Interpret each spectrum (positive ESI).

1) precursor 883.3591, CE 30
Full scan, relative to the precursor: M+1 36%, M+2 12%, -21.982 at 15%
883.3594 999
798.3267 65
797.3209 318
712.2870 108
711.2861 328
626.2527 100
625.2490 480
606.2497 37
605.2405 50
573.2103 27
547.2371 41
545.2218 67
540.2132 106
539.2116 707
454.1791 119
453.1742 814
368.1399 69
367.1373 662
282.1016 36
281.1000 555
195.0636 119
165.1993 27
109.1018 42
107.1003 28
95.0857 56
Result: Tentative composition C40H60NaO20+. Likely class: Carboxylic acids and derivatives. Retention time: 6.6 min.
Peaks: 883.3594 C40H60NaO20+ precursor; 797.3209 C36H54NaO18+; 547.2371 C23H40NaO13+; 545.2218 C23H38NaO13+; 453.1742 C20H30NaO10+; 367.1373 C16H24NaO8+; 281.1000 C12H18NaO6+; 195.0636 C8H12NaO4+; 109.1018 C8H13+; 95.0857 C7H11+

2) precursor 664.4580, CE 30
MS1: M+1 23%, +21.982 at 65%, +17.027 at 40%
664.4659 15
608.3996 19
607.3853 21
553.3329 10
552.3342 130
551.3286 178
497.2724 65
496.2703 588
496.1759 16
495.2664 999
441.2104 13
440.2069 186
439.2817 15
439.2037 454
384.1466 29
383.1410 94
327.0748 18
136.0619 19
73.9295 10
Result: [M+H]+ of C42H63O4P, probably Tris(2,4-di-tert-butylphenyl)phosphate, CC(C)(C)c1ccc(OP(=O)(Oc2ccc(C(C)(C)C)cc2C(C)(C)C)Oc2ccc(C(C)(C)C)cc2C(C)(C)C)c(C(C)(C)C)c1. Likely class: Organic phosphoric acids and derivatives. What was isolated is the M+1 isotope of that ion. Retention time: 5.9 min.

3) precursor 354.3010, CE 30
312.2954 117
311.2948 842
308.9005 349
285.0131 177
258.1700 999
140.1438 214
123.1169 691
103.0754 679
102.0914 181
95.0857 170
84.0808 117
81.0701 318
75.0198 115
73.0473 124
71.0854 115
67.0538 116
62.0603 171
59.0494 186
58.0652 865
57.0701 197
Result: Composition C21H40NO3+; not identified further. The spectrum may be mixed. Retention time: 6.1 min.
Peaks: 311.2948 C20H39O2+; 140.1438 C9H18N+; 123.1169 C9H15+; 103.0754 C5H11O2+; 102.0914 C5H12NO+; 95.0857 C7H11+; 84.0808 C5H10N+; 81.0701 C6H9+; 71.0854 C5H11+; 67.0538 C5H7+; 62.0603 C2H8NO+; 59.0494 C3H7O+; 58.0652 C3H8N+; 57.0701 C4H9+

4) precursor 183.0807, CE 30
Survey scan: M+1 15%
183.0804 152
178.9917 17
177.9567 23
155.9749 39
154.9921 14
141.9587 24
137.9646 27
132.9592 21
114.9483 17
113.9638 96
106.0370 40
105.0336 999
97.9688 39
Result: [M+H]+ of C13H10O, probably Benzophenone, O=C(c1ccccc1)c1ccccc1. Likely class: Benzene and substituted derivatives. A better scan would help confirm this. Retention time: 6.0 min.
Possible structures for C13H10O [M+H]+ (probability): Benzophenone, O=C(c1ccccc1)c1ccccc1: 88%; not listed: 12%
Peaks: 183.0804 C13H11O+ precursor; 105.0336 C7H5O+ benzoyl

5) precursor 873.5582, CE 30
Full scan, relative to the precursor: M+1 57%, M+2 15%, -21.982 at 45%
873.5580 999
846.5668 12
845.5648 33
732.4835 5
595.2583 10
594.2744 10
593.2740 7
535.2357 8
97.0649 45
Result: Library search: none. No confident formula. Losses from the precursor: CO to 845.5648. Fragments with one fitting formula: 97.0649 C6H9O+. Retention time: 6.3 min.

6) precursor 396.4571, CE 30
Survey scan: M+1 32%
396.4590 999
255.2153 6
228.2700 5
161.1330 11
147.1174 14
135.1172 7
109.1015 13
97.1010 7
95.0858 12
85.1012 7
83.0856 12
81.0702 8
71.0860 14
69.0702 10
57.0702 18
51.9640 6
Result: Tentative composition C27H58N+. Retention time: 6.9 min.

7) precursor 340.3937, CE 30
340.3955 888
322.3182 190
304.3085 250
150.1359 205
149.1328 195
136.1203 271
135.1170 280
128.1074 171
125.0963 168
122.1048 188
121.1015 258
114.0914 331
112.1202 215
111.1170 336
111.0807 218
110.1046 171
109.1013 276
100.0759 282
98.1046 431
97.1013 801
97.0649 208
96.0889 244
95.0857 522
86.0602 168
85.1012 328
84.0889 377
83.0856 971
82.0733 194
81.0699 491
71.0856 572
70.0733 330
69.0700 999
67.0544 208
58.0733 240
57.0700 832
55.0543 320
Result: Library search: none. Candidate ion formulas, none certain: C23H50N+ 0.26. Fragments with one fitting formula: 135.1170 C10H15+, 128.1074 C7H14NO+, 125.0963 C8H13O+, 121.1015 C9H13+, 114.0914 C6H12NO+, 111.1170 C8H15+, 111.0807 C7H11O+, 109.1013 C8H13+, 100.0759 C5H10NO+, 97.1013 C7H13+, 97.0649 C6H9O+, 95.0857 C7H11+, 86.0602 C4H8NO+, 85.1012 C6H13+, 83.0856 C6H11+, 81.0699 C6H9+, 71.0856 C5H11+, 69.0700 C5H9+, 67.0544 C5H7+, 57.0700 C4H9+, 55.0543 C4H7+. The spectrum may be mixed. Retention time: 6.4 min.

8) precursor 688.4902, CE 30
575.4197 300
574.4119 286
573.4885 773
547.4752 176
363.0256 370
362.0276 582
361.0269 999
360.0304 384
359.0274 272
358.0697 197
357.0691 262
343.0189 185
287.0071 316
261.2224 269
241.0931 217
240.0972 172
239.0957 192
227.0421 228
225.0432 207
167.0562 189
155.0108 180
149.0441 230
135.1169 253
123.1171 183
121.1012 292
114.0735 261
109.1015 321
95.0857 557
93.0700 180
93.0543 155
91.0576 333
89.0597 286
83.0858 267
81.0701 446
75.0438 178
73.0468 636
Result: Tentative composition C37H71NO8P+. The spectrum may be mixed. Retention time: 6.6 min.

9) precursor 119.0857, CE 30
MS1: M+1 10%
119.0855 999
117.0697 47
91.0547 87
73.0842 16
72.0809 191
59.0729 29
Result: Composition C9H11+; not identified further. Retention time: 5.9 min.

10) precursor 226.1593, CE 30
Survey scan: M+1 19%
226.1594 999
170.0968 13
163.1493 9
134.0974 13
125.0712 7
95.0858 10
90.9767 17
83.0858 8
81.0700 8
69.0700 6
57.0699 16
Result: Composition C16H20N+; not identified further. Retention time: 6.9 min.
Peaks: 226.1594 C16H20N+ precursor; 170.0968 C12H12N+; 134.0974 C9H12N+; 95.0858 C7H11+; 83.0858 C6H11+; 81.0700 C6H9+; 69.0700 C5H9+; 57.0699 C4H9+

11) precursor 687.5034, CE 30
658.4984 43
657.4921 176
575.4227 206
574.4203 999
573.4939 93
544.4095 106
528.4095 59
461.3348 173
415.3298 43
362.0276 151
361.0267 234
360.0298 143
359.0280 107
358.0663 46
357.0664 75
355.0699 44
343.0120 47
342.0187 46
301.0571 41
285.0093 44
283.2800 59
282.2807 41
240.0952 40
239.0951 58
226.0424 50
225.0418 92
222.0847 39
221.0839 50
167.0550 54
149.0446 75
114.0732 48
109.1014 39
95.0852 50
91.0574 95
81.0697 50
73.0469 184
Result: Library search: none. No confident formula. Fragments with one fitting formula: 149.0446 C5H9O5+. The spectrum may be mixed. Retention time: 6.5 min.

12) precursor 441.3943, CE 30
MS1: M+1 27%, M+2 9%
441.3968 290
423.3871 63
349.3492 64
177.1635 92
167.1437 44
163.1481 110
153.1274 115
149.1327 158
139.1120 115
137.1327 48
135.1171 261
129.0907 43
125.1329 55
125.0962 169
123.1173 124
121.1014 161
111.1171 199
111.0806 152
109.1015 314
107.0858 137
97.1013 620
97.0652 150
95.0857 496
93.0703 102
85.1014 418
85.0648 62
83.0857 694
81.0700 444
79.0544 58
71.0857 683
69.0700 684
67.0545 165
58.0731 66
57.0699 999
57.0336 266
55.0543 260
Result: Tentatively the lipid MG 24:1 (C27H52O4, [M+H]+). Retention time: 7.0 min.
Peaks: 441.3968 C27H53O4+ precursor; 177.1635 C13H21+; 167.1437 C11H19O+; 163.1481 C12H19+; 153.1274 C10H17O+; 149.1327 C11H17+; 139.1120 C9H15O+; 137.1327 C10H17+; 135.1171 C10H15+; 129.0907 C7H13O2+; 125.1329 C9H17+; 125.0962 C8H13O+; 123.1173 C9H15+; 121.1014 C9H13+; 111.1171 C8H15+; 111.0806 C7H11O+; 109.1015 C8H13+; 107.0858 C8H11+; 97.1013 C7H13+; 97.0652 C6H9O+; 95.0857 C7H11+; 93.0703 C7H9+; 85.1014 C6H13+; 85.0648 C5H9O+; 83.0857 C6H11+; 81.0700 C6H9+; 79.0544 C6H7+; 71.0857 C5H11+; 69.0700 C5H9+; 67.0545 C5H7+; 57.0699 C4H9+; 57.0336 C3H5O+; 55.0543 C4H7+

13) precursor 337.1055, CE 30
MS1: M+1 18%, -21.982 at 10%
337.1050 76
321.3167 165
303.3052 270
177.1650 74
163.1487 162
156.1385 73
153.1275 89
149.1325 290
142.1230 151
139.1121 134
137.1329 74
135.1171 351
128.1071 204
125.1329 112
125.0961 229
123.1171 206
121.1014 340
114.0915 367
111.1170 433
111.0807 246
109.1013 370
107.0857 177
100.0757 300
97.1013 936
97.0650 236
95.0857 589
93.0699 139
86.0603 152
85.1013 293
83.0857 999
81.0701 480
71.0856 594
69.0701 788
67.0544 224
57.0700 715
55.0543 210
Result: Tentative composition C18H18NaO5+. Retention time: 6.1 min.
Peaks: 337.1050 C18H18NaO5+ precursor; 135.1171 C10H15+; 125.0961 C8H13O+; 121.1014 C9H13+; 111.0807 C7H11O+; 109.1013 C8H13+; 107.0857 C8H11+; 97.1013 C7H13+; 97.0650 C6H9O+; 95.0857 C7H11+; 93.0699 C7H9+; 85.1013 C6H13+; 83.0857 C6H11+; 81.0701 C6H9+; 71.0856 C5H11+; 69.0701 C5H9+; 67.0544 C5H7+; 57.0700 C4H9+; 55.0543 C4H7+

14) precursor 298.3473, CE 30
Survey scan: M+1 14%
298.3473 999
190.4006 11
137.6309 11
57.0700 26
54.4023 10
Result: Composition C20H44N+; not identified further. A better scan would help confirm this. Retention time: 6.6 min.

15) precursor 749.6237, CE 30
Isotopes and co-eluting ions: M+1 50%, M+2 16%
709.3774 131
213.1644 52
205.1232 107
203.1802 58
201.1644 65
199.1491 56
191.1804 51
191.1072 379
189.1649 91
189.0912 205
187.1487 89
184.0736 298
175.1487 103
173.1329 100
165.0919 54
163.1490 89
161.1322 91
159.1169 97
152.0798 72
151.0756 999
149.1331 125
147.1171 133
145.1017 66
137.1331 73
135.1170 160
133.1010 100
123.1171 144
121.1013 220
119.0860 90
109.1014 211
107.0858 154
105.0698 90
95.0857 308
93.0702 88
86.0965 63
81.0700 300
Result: Tentative composition C53H81O2+. Likely class: Prenol lipids. Retention time: 6.9 min.
Possible structures for C53H80O2 [M+H]+ (probability): Plastoquinone, CC(C)=CCCC(C)=CCCC(C)=CCCC(C)=CCCC(C)=CCCC(C)=CCCC(C)=CCCC(C)=CCCC(C)=CCC1=CC(=O)C(C)=C(C)C1=O: 23%; CC(C)=CCCC(C)=CCCC(C)=CCCC(C)=CCCC(C)=CCCC=C(C)CCC(C)=CCCC(C)=CCCC(C)=CCC1=CC(=O)C(C)=C(C)C1=O: 4%; not listed: 73%
Peaks: 213.1644 C16H21+; 205.1232 C13H17O2+; 203.1802 C15H23+; 201.1644 C15H21+; 199.1491 C15H19+; 191.1804 C14H23+; 191.1072 C12H15O2+; 189.1649 C14H21+; 189.0912 C12H13O2+; 187.1487 C14H19+; 175.1487 C13H19+; 173.1329 C13H17+; 165.0919 C10H13O2+; 163.1490 C12H19+; 161.1322 C12H17+; 159.1169 C12H15+; 151.0756 C9H11O2+; 149.1331 C11H17+; 147.1171 C11H15+; 145.1017 C11H13+; 137.1331 C10H17+; 135.1170 C10H15+; 133.1010 C10H13+; 123.1171 C9H15+; 121.1013 C9H13+; 119.0860 C9H11+; 109.1014 C8H13+; 107.0858 C8H11+; 105.0698 C8H9+; 95.0857 C7H11+; 93.0702 C7H9+; 81.0700 C6H9+

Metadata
Organism: Staphylococcus xylosus
Mass spectrometer: Thermo Orbitrap Exploris 120
This injection: group: psychrophile; material: sterilized milk culture; method: positive ion mode; strain: isolate E63; treatment: psychrophilic isolate inoculated, 6.5 C for 10 days; chromatography: Reversed phase; ACQUITY UPLC HSS T3 (150 x 2.1mm,1.8um)
Project: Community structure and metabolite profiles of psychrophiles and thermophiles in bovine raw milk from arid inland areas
